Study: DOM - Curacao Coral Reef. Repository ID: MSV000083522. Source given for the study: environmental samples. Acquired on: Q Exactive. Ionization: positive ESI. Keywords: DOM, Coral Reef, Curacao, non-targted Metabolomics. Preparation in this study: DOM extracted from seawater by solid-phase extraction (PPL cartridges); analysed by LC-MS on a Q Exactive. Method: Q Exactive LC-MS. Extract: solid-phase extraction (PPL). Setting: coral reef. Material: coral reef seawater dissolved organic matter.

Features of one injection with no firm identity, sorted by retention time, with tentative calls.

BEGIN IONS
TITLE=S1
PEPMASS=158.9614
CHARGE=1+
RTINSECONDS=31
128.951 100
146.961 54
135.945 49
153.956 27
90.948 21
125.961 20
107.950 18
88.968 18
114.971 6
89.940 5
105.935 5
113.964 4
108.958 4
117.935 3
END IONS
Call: Likely inorganic or metal-containing ion.

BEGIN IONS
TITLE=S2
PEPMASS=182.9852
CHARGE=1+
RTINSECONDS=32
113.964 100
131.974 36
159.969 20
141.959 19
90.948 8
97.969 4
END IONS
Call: Likely inorganic or metal-containing ion.

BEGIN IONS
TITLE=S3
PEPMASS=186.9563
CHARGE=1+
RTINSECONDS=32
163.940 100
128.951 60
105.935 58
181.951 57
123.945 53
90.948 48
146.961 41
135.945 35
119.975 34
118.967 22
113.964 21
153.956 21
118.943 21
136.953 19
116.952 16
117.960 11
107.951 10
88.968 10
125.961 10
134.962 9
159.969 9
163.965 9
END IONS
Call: Likely inorganic or metal-containing ion.

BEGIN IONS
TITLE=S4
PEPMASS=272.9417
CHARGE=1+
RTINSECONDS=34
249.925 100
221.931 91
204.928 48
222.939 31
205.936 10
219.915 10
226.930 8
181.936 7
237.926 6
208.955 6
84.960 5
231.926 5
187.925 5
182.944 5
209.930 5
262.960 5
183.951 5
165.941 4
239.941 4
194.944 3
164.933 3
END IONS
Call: Likely inorganic or metal-containing ion.

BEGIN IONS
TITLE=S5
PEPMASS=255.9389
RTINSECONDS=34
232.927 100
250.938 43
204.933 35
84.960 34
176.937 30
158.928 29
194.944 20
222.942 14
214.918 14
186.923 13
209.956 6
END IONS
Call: Likely inorganic or metal-containing ion.

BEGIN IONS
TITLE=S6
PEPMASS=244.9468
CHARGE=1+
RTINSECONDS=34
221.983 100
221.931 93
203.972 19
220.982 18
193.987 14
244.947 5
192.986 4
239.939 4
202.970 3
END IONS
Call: Likely inorganic or metal-containing ion.

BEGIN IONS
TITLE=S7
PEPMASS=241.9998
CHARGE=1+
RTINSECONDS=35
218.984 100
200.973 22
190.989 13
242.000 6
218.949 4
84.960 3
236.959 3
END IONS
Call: Likely inorganic or metal-containing ion.

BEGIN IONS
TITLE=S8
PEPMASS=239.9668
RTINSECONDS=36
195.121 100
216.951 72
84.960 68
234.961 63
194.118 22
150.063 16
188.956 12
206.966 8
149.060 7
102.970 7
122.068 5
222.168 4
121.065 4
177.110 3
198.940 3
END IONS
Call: Likely inorganic or metal-containing ion. This scan alone may not settle the call.

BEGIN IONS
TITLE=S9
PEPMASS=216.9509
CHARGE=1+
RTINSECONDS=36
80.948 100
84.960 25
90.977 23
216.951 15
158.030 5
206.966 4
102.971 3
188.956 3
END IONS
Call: Likely inorganic or metal-containing ion.

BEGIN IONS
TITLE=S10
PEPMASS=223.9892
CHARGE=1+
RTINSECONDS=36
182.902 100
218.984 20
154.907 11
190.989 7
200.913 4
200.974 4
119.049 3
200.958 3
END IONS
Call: Likely inorganic or metal-containing ion.

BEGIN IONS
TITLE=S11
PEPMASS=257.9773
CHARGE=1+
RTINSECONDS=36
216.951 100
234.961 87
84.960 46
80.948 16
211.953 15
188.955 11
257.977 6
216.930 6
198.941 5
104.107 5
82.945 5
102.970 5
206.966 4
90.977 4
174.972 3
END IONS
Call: Likely inorganic or metal-containing ion.

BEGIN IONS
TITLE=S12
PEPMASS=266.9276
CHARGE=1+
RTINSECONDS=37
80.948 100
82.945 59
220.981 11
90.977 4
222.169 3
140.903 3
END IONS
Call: Likely inorganic or metal-containing ion.

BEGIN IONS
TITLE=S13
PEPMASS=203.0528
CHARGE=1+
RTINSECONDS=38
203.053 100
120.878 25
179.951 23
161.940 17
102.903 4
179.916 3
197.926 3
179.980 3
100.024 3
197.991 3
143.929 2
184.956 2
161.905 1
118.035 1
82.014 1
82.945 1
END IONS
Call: Best ion formula, uncertain: C6H12NaO6+. The call may need more than this one scan.

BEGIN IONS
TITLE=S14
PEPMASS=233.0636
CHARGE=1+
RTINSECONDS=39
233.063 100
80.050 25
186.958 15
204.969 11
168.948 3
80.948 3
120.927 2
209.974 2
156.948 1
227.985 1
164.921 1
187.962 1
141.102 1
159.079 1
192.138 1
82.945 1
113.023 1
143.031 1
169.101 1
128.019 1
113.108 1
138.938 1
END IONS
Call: Best ion formula, uncertain: C7H14NaO7+. The call may need more than this one scan.

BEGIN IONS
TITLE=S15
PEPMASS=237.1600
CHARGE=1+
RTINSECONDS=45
149.060 100 C9H9O2+ (C4H12N2 lost)
192.102 69 C11H14NO2+ (C2H7N lost)
237.160 34 C13H21N2O2+ precursor
192.138 12 C12H18NO+ (CH3NO lost)
172.943 8
167.070 6
190.953 5
195.959 5
119.049 4 C8H7O+ (C5H14N2O lost)
93.070 4
213.969 4
154.932 3
END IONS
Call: C13H21N2O2+; most likely C13H20N2O2 as [M+H]+. No structure assigned.
Structure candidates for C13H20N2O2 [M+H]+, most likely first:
- 3,5-bis[(dimethylamino)methyl]-4-hydroxybenzaldehyde, CN(C)Cc1cc(C=O)cc(CN(C)C)c1O, p=0.24
- 3,5-bis[(dimethylamino)methyl]benzoic acid, CN(C)Cc1cc(CN(C)C)cc(C(=O)O)c1, p=0.06
- not listed, p=0.70

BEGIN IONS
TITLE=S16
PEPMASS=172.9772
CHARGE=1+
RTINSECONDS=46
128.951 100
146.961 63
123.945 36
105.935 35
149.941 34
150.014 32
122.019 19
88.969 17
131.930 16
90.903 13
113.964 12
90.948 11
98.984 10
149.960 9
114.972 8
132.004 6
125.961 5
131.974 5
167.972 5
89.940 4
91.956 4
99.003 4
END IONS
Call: Likely inorganic or metal-containing ion.

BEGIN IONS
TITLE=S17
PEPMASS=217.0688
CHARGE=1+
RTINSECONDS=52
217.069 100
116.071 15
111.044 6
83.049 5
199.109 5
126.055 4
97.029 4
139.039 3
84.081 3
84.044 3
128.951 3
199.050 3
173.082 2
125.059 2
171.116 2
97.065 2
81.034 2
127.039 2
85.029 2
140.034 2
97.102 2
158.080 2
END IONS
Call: Low-mass fragments fit 140.034 C6H6NO3+, 84.044 C4H6NO+, 81.034 C5H5O+. Often a marker: 84.044 (glutamate or glutamine fragment); isomers are possible.

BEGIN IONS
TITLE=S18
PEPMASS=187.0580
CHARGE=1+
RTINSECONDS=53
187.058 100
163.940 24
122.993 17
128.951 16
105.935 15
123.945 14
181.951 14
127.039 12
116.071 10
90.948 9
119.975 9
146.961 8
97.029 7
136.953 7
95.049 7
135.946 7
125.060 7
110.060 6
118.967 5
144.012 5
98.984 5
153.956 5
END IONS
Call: C6H12NaO5+; most likely C6H12O5 as [M+Na]+. No structure assigned.

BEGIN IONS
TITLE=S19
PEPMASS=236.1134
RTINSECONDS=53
138.055 100 C7H8NO2+ (C2H10O4 lost)
126.055 82 C6H8NO2+ (C3H10O4 lost)
144.066 41 C6H10NO3+ (C3H8O3 lost)
186.076 28 C8H12NO4+ (CH6O2 lost)
84.045 27 C4H6NO+ (C5H12O5 lost)
168.065 25 C8H10NO3+ (CH8O3 lost)
204.087 24 C8H14NO5+ (CH4O lost)
98.060 12 C5H8NO+ (C4H10O5 lost)
96.044 11 C5H6NO+ (C4H12O5 lost)
178.090 10
97.029 8 C5H5O2+ (C4H13NO4 lost)
111.044 5 C6H7O2+ (C3H11NO4 lost)
127.039 4 C6H7O3+ (C3H11NO3 lost)
109.029 4
218.102 3
158.081 3
108.044 3
END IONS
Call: [M+H]+ of C9H17NO6; probably Methyl 2-acetamido-2-deoxy-glucopyranoside, COC1OC(CO)C(O)C(O)C1NC(C)=O or a near isomer. Likely class: Organooxygen compounds.

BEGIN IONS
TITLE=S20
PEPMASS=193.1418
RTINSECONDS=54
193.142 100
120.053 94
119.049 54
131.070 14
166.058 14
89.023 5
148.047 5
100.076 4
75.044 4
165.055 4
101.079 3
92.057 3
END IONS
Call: Ion formula C12H18NO+; adduct and structure open. What was isolated is the M+1 isotope of that ion.

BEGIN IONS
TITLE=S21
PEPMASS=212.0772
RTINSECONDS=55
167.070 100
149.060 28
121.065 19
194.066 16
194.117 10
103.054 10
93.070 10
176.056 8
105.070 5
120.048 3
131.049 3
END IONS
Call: Precursor loses H2O to 194.066.

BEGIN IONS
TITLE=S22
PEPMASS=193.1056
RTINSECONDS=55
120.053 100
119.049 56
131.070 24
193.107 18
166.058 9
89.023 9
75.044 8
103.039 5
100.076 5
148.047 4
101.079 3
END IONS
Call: Ion formula C11H14NO2+; adduct and structure open. What was isolated is the M+1 isotope of that ion.
